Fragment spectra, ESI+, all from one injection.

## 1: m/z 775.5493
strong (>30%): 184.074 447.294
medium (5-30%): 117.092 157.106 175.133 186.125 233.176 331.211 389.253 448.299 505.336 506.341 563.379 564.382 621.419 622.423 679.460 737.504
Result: Small ions: 117.092 C6H13O2+. Retention 10.1 min.

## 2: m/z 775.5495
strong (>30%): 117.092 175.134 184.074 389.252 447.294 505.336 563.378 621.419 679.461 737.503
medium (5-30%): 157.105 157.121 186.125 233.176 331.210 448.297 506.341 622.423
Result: Small ions: 117.092 C6H13O2+. Retention 10.1 min.

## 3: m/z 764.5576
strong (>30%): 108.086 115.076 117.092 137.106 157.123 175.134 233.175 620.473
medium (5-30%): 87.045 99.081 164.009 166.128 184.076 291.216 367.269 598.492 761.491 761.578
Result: Small ions: 157.123 C9H17O2+, 117.092 C6H13O2+, 115.076 C6H11O2+. Retention 10.1 min.

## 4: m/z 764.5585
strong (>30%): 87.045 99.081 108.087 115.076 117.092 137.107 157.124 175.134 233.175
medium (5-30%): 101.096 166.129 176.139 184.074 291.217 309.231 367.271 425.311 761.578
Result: Small ions: 117.092 C6H13O2+, 115.076 C6H11O2+, 87.045 C4H7O2+. Retention 10.2 min.

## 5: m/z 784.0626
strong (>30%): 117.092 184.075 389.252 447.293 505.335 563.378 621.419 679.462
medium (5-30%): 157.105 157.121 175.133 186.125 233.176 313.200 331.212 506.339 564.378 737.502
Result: Small ions: 117.092 C6H13O2+. Retention 10.2 min.

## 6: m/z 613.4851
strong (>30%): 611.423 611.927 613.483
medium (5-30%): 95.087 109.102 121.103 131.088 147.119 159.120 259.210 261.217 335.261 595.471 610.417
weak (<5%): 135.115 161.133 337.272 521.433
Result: Ion formula C39H65O5+; adduct and structure open. This scan alone may not settle the call. Some main peaks are unassigned, so the spectrum may be mixed. Retention 10.3 min.

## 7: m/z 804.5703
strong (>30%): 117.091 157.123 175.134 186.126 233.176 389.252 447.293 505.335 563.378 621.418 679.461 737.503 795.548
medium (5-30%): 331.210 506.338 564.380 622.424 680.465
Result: Small ions: 157.123 C9H17O2+, 117.091 C6H13O2+. Retention 10.3 min.

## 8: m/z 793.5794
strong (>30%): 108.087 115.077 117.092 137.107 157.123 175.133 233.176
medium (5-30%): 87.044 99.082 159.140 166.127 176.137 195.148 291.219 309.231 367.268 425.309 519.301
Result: Small ions: 157.123 C9H17O2+, 137.107 C8H13N2+, 117.092 C6H13O2+. Retention 10.3 min.

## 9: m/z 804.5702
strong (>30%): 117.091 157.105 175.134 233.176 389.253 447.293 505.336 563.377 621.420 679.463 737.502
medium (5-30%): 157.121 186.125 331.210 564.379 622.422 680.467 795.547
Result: Small ions: 117.091 C6H13O2+. Retention 10.4 min.

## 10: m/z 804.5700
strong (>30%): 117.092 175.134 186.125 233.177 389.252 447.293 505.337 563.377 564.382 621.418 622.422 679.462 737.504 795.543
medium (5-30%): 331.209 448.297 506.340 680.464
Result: Small ions: 117.092 C6H13O2+. Retention 10.4 min.

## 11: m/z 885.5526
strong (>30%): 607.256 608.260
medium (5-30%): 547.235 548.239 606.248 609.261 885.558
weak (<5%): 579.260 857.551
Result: Likely formula C55H72N4O6 ([M+H]+, ion C55H73N4O6+). Likely class: Tetrapyrroles and derivatives. Retention 10.4 min.
Candidates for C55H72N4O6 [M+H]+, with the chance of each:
  0.30 C=CC1=C(C)C2=NC1=CC1=NC(=C(CC)C1=CO)C=c1[nH]c3c(c1C)C(=O)C(C(=O)OC)C=3C1=NC(=C2)C(C)C1CCC(=O)OCC=C(C)CCCC(C)CCCC(C)CCCC(C)C
  0.07 C=CC1=C(C)C2=NC1=CC1=NC(=CC3=NC4=C(C5=NC(=C2)C(C)C5CCC(=O)OCC=C(C)CCCC(C)CCCC(C)CCCC(C)C)C(O)(C(=O)OC)C(=O)C4=C3C)C(CC)=C1C
  0.04 C=CC1=C2C=C3N=C(C=c4[nH]c5c(c4C)C(=O)C(C(=O)OC)C=5C4=NC(=CC(=N2)C1=CO)C(C)C4CCC(=O)OCC=C(C)CCCC(C)CCCC(C)CCCC(C)C)C(CC)=C3C
  0.59 something else

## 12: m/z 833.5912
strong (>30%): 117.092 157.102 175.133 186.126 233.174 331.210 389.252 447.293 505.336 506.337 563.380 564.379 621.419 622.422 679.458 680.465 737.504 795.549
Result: Small ions: 157.102 C12H13+, 117.092 C6H13O2+. Retention 10.5 min.

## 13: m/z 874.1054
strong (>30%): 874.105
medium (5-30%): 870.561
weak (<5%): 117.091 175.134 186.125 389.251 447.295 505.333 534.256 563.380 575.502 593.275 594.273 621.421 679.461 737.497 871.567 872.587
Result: Small ions: 117.091 C6H13O2+. Retention 10.8 min.

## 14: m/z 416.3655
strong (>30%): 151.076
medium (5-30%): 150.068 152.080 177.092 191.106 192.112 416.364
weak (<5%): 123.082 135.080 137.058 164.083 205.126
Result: Ranked ion formulas (unconfirmed): C24H51NO2P+ (48% of fragment height). Retention 10.9 min.

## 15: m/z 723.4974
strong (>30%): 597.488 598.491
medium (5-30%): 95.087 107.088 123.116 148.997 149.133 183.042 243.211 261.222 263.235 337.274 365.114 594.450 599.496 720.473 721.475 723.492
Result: Likely formula C41H71O8P ([M+H]+, ion C41H72O8P+). Retention 11.5 min.

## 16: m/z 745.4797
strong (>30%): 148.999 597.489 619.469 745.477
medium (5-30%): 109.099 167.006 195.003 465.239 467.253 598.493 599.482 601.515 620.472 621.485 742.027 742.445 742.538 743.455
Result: Likely formula C41H71O8P ([M+Na]+, ion C41H71NaO8P+). Retention 11.7 min.

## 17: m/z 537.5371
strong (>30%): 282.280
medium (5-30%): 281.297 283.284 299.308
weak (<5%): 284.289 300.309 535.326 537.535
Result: Assigned ions: 299.308 C18H39N2O+, 282.280 C18H36NO+, 281.297 C18H37N2+. [M+H]+ of C34H68N2O2; a weak lead is N-[2-(hexadecanoylamino)ethyl]hexadecanamide, CCCCCCCCCCCCCCCC(=O)NCCNC(=O)CCCCCCCCCCCCCCC or something close to it. Likely class: Fatty Acyls. Retention 12.0 min.
Candidates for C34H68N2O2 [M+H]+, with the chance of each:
  0.68 N-[2-(hexadecanoylamino)ethyl]hexadecanamide, CCCCCCCCCCCCCCCC(=O)NCCNC(=O)CCCCCCCCCCCCCCC
  0.32 something else

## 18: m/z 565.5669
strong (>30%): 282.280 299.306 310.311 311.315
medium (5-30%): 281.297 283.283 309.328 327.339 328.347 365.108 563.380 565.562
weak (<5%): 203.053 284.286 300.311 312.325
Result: Main product ions: 327.339 C20H43N2O+, 310.311 C20H40NO+, 309.328 C20H41N2+, 299.306 C18H39N2O+, 282.280 C18H36NO+, 281.297 C18H37N2+. Likely N-[2-(hexadecanoylamino)ethyl]octadecanamide, CCCCCCCCCCCCCCCCCC(=O)NCCNC(=O)CCCCCCCCCCCCCCC or a close isomer (C36H72N2O2, [M+H]+). Retention 13.1 min.
Candidates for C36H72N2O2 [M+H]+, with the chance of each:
  0.73 N-[2-(hexadecanoylamino)ethyl]octadecanamide, CCCCCCCCCCCCCCCCCC(=O)NCCNC(=O)CCCCCCCCCCCCCCC
  0.27 something else

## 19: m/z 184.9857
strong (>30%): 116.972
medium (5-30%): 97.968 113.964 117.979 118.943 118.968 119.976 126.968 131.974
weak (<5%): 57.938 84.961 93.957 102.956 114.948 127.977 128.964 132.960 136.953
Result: Likely inorganic or metal-containing ion. Retention 13.2 min.

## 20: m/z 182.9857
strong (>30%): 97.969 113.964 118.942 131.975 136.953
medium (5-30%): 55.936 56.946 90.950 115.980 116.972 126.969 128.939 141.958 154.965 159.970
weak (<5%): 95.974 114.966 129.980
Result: Likely inorganic or metal-containing ion. Retention 13.5 min.

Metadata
Source given for the study: food metagenome
MS platform: maXis
Sample metadata: material: Strawberries_raw
Data set: Qemistree Food data set with inputs
